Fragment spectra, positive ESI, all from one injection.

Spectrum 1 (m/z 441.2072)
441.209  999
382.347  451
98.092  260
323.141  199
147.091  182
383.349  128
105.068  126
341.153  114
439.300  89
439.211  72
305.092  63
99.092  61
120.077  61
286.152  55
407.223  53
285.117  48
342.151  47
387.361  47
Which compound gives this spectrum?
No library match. Formula: undetermined. Small ions: 99.092 C5H11N2+. It comes off at 17.2 min.

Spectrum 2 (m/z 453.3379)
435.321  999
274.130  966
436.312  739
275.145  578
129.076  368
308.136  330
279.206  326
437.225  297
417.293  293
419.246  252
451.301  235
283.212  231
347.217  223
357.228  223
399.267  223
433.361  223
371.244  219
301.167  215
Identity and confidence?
Tentative composition C30H45O3+. A better scan would help confirm this. Much of the strong signal is not assigned to this ion. It comes off at 17.5 min.

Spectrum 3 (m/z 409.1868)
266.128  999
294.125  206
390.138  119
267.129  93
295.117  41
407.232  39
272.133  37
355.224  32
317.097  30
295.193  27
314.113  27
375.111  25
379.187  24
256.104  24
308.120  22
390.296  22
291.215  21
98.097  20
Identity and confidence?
Assigned ions: 294.125 C17H16N3O2+, 266.128 C16H16N3O+. Tentative composition C22H25N4O4+. It comes off at 17.6 min.

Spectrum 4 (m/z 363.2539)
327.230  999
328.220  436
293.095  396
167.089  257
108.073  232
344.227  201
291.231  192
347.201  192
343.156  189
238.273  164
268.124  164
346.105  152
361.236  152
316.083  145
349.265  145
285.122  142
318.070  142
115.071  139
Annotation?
Peaks explained: 327.230 C22H31O2+, 291.231 C19H31O2+. Tentative composition C22H35O4+. Much of the strong signal is not assigned to this ion. It comes off at 17.6 min.

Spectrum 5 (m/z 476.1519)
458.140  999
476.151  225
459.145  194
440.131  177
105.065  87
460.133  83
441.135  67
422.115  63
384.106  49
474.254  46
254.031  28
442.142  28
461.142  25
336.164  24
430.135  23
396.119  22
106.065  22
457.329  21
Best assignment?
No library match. Formula candidates: C18H26N3O12+, score 0.46. Mass differences fit H2O to 458.140, 2 H2O to 440.131. It comes off at 17.7 min.

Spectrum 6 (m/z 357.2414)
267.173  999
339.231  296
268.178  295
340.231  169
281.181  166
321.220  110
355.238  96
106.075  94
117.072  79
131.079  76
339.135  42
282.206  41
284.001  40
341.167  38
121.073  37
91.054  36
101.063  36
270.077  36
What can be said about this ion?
Tentative composition C23H33O3+. A better scan would help confirm this. It comes off at 17.7 min.

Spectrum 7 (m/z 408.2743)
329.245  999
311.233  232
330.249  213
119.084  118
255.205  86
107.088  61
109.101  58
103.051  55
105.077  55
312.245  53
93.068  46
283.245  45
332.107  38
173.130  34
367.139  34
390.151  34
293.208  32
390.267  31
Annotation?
Tentative composition C23H38NO5+. A better scan would help confirm this. It comes off at 17.9 min.

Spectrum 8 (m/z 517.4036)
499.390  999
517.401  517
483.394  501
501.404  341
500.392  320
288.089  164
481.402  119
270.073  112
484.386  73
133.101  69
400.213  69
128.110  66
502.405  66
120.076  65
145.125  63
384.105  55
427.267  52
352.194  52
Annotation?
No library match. Formula candidates: C31H53N2O4+, score 0.44. Mass differences fit H2O to 499.390. It comes off at 17.9 min.

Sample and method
Source: Bacteria (unidentified marine isolate)
MS platform: micrOTOF-Q II
Study design: Marine bacteria isolates were grown in A1 liquid medium and extracted with ethyl acetate for molecular networking. Isolates are annotated with insecticidal and cytotoxic activity and origin.
Medium: A1 liquid medium
Extract: ethyl acetate
Insecticidal activity class: C
Material: bacterial culture extract
Method: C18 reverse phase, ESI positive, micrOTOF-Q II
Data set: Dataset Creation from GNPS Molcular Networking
Tags: Marine, Bacteria
Repository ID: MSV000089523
